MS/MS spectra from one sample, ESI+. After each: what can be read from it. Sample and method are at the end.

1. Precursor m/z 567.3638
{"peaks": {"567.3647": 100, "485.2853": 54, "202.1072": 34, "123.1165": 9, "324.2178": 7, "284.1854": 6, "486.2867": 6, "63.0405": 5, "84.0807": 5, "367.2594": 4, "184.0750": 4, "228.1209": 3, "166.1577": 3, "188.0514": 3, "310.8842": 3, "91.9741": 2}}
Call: Fragments: 485.2853 C24H41N2O8+, 202.1072 C9H16NO4+. Ion C30H51N2O8+, likely [M+H]+ of C30H50N2O8; structure open. tR 117 s. CE 30.

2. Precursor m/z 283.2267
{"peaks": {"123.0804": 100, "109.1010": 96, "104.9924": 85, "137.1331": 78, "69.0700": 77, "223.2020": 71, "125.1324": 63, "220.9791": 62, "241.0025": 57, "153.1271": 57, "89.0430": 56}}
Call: Main product ions: 153.1271 C10H17O+, 137.1331 C10H17+, 125.1324 C9H17+, 123.0804 C8H11O+, 109.1010 C8H13+, 69.0700 C5H9+. Tentative composition C17H31O3+. The spectrum may be mixed. tR 117 s. CE 30.
Structure candidates for C17H30O3 [M+H]+, most likely first: 3-methylbut-2-enyl 2-(3-hydroxy-2-pentylcyclopentyl)acetate, CCCCCC1C(O)CCC1CC(=O)OCC=C(C)C (0.16) | CC(=O)OC(C)(C)C1CCC2(C)CCCC(CO)C2C1 (0.05) | 1,1-diethoxy-6,10-dimethylundeca-5,9-dien-2-one, CCOC(OCC)C(=O)CCC=C(C)CCC=C(C)C (0.05) | not listed (0.74)

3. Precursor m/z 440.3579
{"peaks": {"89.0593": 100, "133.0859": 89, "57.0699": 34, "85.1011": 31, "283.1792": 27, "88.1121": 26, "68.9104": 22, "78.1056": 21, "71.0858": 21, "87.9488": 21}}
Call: Fragments: 133.0859 C6H13O3+, 89.0593 C4H9O2+. Tentative composition C22H50NO7+. tR 117 s. CE 30.

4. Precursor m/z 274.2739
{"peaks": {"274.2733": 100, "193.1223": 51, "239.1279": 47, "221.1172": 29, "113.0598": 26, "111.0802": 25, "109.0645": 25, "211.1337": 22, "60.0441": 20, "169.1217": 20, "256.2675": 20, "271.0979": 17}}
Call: Tentative composition C16H36NO2+. Much of the strong signal is not assigned to this ion. The spectrum may be mixed. tR 117 s. CE 30.

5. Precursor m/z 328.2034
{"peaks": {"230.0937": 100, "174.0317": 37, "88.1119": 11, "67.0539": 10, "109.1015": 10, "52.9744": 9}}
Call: By mass alone: 88.1119 C5H14N+, 67.0539 C5H7+. The spectrum may be mixed. tR 118 s. CE 30.

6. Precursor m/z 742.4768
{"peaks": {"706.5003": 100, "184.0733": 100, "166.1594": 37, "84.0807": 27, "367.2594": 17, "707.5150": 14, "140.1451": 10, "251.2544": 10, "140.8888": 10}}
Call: Losses from the precursor: HCl to 706.5003. By mass alone: 84.0807 C5H10N+. Often a marker: 84.0807 (lysine or pipecolate immonium); isomers are possible. tR 119 s. CE 30.

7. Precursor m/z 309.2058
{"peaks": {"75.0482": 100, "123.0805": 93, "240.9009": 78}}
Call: Composition C18H29O4+; not identified further. A better scan would help confirm this. The spectrum may be mixed. tR 119 s. CE 30.

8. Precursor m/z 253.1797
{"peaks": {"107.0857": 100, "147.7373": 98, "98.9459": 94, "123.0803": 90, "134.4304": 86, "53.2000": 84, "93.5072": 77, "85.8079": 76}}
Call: Fragment formulas: 123.0803 C8H11O+, 107.0857 C8H11+. Composition C15H25O3+; not identified further. Much of the strong signal is not assigned to this ion. The spectrum may be mixed. tR 119 s. CE 30.

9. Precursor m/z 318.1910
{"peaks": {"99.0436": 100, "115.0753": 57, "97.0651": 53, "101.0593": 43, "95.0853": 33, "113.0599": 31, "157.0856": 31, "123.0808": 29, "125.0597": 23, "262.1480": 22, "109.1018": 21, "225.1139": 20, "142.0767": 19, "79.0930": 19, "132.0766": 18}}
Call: Fragments: 115.0753 C6H11O2+, 113.0599 C6H9O2+, 101.0593 C5H9O2+, 99.0436 C5H7O2+, 97.0651 C6H9O+, 95.0853 C7H11+. Ion C15H28NO6+, likely [M+NH4]+ of C15H24O6; structure open. tR 120 s. CE 30.

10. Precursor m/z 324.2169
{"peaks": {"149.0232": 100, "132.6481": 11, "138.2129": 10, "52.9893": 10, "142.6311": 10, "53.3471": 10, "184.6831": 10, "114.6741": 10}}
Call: Ion C18H30NO4+, likely [M+NH4]+ of C18H26O4; structure open. Class: Benzene and substituted derivatives. A better scan would help confirm this. tR 120 s. CE 30.
Structure candidates for C18H26O4 [M+NH4]+, most likely first: Dipentyl phthalate, CCCCCOC(=O)c1ccccc1C(=O)OCCCCC (0.14) | 1-O-butyl 2-O-hexyl benzene-1,2-dicarboxylate, CCCCCCOC(=O)c1ccccc1C(=O)OCCCC (0.11) | CCCCOC(=O)c1ccccc1C(=O)OC(CC)C(C)C (0.06) | 1-O-butyl 2-O-hexan-3-yl benzene-1,2-dicarboxylate, CCCCOC(=O)c1ccccc1C(=O)OC(CC)CCC (0.05) | CCCCOC(=O)c1ccccc1C(=O)OCC(CC)CC (0.04) | not listed (0.60)

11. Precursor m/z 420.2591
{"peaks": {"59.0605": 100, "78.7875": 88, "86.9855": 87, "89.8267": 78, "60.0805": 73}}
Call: Tentative composition C20H38NO8+. A better scan would help confirm this. Much of the strong signal is not assigned to this ion. tR 120 s. CE 30.

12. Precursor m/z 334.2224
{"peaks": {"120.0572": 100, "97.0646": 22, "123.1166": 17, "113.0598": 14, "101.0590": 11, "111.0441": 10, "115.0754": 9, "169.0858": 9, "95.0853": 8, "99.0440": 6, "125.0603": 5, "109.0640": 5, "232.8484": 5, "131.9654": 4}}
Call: Peaks explained: 123.1166 C9H15+, 113.0598 C6H9O2+, 101.0590 C5H9O2+, 97.0646 C6H9O+. Ion C16H32NO6+, likely [M+NH4]+ of C16H28O6; structure open. The spectrum may be mixed. tR 120 s. CE 30.

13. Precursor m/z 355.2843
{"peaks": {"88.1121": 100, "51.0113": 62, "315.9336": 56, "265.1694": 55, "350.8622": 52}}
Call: Tentative composition C21H39O4+. A better scan would help confirm this. Much of the strong signal is not assigned to this ion. The spectrum may be mixed. tR 120 s. CE 30.

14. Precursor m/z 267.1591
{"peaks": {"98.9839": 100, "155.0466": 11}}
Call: Composition C15H23O4+; not identified further. A better scan would help confirm this. Much of the strong signal is not assigned to this ion. The spectrum may be mixed. tR 120 s. CE 30.

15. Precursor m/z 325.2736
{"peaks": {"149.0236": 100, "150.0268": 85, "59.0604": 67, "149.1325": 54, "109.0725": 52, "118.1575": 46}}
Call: Tentative composition C20H37O3+. A better scan would help confirm this. Much of the strong signal is not assigned to this ion. The spectrum may be mixed. tR 120 s. CE 30.

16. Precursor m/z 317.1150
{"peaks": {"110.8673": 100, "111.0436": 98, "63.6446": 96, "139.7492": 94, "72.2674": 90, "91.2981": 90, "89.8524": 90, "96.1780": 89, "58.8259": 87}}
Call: Composition C16H22KO4+; not identified further. Another ion of the same compound would help confirm this. Much of the strong signal is not assigned to this ion. tR 120 s. CE 30.

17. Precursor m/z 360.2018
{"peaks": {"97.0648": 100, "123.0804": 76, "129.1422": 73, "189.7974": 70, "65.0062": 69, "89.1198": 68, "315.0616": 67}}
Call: Composition C17H30NO7+; not identified further. Another ion of the same compound would help confirm this. Much of the strong signal is not assigned to this ion. The spectrum may be mixed. tR 121 s. CE 30.

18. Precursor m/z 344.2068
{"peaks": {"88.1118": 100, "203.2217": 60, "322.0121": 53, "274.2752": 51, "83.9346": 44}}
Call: Tentative composition C17H30NO6+. Another ion of the same compound would help confirm this. Much of the strong signal is not assigned to this ion. The spectrum may be mixed. tR 121 s. CE 30.

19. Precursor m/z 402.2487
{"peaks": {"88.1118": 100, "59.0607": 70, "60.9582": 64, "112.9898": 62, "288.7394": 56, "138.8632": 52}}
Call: Tentative composition C20H36NO7+. Another ion of the same compound would help confirm this. Much of the strong signal is not assigned to this ion. The spectrum may be mixed. tR 121 s. CE 30.

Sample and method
Instrument: Thermo Orbitrap ID-X Tribrid
Study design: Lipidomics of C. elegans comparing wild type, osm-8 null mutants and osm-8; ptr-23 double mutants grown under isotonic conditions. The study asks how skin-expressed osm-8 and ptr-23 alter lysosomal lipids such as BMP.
Method: positive mode lipidomics, C18
Run type: pooled QC
Sample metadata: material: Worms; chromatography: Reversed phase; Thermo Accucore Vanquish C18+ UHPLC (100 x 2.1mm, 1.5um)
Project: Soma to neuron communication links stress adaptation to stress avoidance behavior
